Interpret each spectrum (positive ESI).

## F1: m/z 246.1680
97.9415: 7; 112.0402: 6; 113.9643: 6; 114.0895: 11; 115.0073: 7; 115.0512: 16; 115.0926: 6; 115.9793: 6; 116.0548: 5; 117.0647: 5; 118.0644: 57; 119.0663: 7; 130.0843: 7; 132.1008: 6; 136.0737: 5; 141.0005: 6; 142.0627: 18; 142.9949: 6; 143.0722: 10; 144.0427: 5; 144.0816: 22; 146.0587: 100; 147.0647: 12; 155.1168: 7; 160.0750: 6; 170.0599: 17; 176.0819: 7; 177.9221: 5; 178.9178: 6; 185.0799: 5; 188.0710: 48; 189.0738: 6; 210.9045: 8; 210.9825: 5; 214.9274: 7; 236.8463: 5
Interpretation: Tentative composition C12H24NO4+. A better scan would help confirm this. RT 1.2 min.

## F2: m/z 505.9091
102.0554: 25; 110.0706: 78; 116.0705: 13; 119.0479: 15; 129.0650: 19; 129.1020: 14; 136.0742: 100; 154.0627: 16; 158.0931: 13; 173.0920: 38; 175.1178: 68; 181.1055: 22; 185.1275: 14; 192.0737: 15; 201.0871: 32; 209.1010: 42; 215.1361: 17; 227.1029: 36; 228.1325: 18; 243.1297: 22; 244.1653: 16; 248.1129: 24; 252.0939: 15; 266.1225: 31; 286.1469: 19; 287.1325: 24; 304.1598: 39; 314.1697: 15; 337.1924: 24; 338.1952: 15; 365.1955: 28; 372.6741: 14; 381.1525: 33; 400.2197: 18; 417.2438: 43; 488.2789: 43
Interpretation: Small ions: 116.0705 C5H10NO2+, 102.0554 C4H8NO2+. RT 3.2 min.

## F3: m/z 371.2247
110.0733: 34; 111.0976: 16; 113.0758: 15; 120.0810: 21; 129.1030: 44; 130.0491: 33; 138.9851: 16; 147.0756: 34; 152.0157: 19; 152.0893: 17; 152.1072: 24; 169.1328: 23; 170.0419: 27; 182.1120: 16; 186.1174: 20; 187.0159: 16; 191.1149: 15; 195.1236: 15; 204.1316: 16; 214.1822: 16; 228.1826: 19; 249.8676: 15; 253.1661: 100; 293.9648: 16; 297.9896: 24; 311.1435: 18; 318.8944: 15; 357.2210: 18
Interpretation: Small ions: 152.1072 C9H14NO+. RT 3.0 min.

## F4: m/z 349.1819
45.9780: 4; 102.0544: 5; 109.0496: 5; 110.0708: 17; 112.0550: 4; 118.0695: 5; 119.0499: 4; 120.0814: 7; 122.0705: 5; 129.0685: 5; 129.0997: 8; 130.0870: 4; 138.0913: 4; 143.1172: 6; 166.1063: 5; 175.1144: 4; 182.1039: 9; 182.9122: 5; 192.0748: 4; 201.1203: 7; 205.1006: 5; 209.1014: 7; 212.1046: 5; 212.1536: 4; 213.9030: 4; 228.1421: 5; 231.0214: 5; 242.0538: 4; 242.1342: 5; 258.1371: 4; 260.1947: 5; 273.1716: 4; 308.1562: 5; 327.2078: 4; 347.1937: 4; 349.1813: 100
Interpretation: Small ions: 130.0870 C6H12NO2+, 102.0544 C4H8NO2+. RT 2.7 min.

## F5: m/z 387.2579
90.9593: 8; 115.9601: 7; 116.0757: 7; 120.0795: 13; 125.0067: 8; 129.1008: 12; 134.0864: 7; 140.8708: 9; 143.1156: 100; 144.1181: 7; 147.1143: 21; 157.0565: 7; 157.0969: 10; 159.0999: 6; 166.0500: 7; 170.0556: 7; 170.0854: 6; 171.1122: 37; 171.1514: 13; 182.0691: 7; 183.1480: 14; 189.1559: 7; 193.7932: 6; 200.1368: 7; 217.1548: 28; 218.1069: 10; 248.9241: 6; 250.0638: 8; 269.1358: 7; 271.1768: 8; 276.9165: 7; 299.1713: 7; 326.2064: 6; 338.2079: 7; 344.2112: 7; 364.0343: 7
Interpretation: Tentative composition C18H35N4O5+. A better scan would help confirm this. Much of the strong signal is not assigned to this ion. RT 2.7 min.

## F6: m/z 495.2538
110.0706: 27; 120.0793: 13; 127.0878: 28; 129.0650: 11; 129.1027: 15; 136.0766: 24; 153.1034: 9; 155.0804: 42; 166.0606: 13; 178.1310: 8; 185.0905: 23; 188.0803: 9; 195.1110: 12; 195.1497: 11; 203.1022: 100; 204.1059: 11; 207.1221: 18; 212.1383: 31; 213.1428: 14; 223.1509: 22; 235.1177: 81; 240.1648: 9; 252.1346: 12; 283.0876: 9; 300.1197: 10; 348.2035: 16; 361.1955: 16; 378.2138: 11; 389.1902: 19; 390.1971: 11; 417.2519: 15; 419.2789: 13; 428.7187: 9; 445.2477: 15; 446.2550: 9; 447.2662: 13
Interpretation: Unassigned. RT 3.2 min.

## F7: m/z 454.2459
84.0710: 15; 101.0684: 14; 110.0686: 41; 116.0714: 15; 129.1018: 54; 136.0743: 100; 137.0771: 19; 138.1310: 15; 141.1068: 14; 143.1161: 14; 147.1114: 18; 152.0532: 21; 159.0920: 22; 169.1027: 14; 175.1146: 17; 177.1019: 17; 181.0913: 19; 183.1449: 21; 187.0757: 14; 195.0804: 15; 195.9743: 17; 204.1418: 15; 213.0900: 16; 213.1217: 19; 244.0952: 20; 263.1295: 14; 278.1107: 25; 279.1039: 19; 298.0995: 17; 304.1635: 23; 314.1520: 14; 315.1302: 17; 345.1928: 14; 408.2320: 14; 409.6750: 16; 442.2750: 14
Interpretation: Small ions: 147.1114 C6H15N2O2+, 116.0714 C5H10NO2+. RT 2.9 min.

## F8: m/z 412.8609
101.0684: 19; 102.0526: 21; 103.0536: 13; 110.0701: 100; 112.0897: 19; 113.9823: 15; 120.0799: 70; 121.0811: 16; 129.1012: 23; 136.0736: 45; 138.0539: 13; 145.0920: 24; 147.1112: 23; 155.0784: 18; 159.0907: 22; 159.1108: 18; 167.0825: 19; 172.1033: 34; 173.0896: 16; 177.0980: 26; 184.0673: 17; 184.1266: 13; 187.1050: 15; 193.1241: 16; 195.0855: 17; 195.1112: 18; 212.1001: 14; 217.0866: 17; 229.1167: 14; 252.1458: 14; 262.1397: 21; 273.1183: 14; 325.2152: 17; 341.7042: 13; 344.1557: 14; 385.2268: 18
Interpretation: Small ions: 147.1112 C6H15N2O2+, 103.0536 C8H7+. RT 3.1 min.

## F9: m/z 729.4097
130.1048: 12; 185.0974: 15; 185.1618: 35; 201.0489: 13; 212.1371: 16; 213.1602: 11 = C11H21N2O2+; 234.1438: 12; 245.1203: 23; 262.1373: 19; 264.1405: 12 = C7H18N7O4+; 284.1246: 37; 298.1029: 11; 303.1405: 12; 328.1181: 14; 333.1759: 17; 348.0720: 13; 371.1512: 17; 372.1472: 11; 397.1432: 13; 398.1857: 13; 412.2117: 19 = C13H30N7O8+; 430.2310: 46; 431.2322: 25; 432.2292: 15; 432.2774: 20; 451.2457: 12; 481.2354: 13; 499.9639: 12; 517.2648: 15 = C25H41O11+; 542.2271: 11; 548.6194: 12; 585.3676: 12; 622.0265: 13; 630.3413: 16 = C27H48N7O10+ (loss of C5H9NO); 711.3960: 19 = C32H55N8O10+ (loss of H2O); 729.4101: 100 = C32H57N8O11+ precursor
Interpretation: Ion C32H57N8O11+, likely [M+H]+ of C32H56N8O11; structure open. A better scan would help confirm this. (p = 0.72). RT 0.9 min.
Ranked candidates for C32H56N8O11 [M+H]+: 0.30 CC(C)CC(NC(=O)C(N)C(C)C)C(=O)NC(CO)C(=O)N1CCCC1C(=O)NC(C)C(=O)NC(CC(=O)O)C(=O)NC(CCCCN)C(=O)O; 0.70 something else

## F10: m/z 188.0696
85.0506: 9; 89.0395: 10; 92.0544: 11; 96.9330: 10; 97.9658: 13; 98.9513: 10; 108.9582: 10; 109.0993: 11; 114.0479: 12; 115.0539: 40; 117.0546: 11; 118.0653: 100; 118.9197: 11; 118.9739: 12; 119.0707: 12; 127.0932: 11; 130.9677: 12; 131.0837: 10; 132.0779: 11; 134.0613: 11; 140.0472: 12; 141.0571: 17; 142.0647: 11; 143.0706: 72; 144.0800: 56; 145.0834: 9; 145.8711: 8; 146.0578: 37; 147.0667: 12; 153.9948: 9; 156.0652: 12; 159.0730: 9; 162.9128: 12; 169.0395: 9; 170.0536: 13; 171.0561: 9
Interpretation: Ion formula C11H10NO2+; adduct and structure open. Much of the strong signal is not assigned to this ion. RT 0.6 min.

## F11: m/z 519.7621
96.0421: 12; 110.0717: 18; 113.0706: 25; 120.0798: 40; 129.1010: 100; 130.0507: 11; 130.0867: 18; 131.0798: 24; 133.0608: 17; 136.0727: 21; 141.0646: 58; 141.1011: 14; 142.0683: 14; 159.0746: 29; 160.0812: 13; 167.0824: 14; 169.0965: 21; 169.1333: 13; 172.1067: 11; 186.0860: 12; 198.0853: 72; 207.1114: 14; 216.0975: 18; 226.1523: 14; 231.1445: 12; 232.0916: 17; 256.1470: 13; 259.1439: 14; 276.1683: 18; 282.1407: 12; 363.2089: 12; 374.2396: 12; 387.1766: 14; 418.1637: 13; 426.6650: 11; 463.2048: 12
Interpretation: Small ions: 131.0798 C5H11N2O2+, 130.0867 C6H12NO2+, 113.0706 C5H9N2O+. RT 3.1 min.

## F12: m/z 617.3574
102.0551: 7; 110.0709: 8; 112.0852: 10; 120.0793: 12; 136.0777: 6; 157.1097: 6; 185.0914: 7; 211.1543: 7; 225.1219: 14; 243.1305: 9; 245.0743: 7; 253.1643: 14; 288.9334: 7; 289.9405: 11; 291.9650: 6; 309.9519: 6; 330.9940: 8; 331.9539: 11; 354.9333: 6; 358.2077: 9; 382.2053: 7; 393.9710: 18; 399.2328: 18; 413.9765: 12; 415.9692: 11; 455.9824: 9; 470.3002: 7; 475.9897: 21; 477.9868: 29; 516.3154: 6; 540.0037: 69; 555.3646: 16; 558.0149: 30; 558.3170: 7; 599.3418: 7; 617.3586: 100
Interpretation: Ion C26H49N8O9+, likely [M+H]+ of C26H48N8O9; structure open. Much of the strong signal is not assigned to this ion. RT 3.1 min.

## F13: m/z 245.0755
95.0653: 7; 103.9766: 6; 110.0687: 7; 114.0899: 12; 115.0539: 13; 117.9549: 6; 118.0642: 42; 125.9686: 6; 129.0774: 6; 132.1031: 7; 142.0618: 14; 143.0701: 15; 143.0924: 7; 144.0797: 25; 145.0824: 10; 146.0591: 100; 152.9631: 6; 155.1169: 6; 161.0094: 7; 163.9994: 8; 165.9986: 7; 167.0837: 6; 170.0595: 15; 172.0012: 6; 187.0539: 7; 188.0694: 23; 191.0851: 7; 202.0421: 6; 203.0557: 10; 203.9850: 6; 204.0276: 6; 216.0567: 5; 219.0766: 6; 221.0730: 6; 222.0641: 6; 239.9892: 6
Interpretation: Candidate ion formulas, none certain: C9H13N2O6+ (39% of fragment height). Small ions: 115.0539 C9H7+. RT 1.0 min.

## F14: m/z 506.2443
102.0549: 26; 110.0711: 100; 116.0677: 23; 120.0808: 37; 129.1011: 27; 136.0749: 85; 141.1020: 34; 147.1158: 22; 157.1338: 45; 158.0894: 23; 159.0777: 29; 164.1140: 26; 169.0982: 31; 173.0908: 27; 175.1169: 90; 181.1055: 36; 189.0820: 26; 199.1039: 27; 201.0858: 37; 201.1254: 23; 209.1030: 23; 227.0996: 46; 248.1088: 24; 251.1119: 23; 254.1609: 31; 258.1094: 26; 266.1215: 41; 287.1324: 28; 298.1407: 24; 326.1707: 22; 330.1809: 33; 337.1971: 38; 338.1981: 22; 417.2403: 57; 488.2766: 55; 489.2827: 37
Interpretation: Small ions: 157.1338 C8H17N2O+, 102.0549 C4H8NO2+. RT 3.1 min.

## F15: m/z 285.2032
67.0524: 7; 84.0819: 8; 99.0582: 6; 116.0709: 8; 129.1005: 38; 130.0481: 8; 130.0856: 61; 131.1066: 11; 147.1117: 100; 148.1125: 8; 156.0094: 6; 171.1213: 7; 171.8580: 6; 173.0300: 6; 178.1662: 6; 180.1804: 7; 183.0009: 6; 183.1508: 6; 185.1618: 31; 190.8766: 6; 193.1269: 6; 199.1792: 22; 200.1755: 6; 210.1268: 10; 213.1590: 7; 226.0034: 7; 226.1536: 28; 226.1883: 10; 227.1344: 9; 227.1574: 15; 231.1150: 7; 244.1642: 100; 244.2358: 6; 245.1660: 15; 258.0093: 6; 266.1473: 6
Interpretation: No annotation. RT 3.0 min.

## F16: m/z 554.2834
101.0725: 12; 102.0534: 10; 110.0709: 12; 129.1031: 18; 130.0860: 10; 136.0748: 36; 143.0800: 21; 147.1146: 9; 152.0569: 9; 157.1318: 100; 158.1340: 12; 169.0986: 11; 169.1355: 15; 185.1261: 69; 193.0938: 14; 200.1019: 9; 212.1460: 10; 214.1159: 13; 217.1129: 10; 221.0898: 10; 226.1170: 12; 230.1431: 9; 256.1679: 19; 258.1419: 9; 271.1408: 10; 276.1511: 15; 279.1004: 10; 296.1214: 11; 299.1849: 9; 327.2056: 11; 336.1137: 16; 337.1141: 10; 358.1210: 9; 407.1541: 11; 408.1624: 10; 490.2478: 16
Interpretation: Small ions: 102.0534 C4H8NO2+. RT 3.2 min.

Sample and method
Species: Homo sapiens
Mass spectrometer: maXis
Material: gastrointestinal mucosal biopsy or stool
Method: aqueous extract, maXis
Data set: Human dataset
Repository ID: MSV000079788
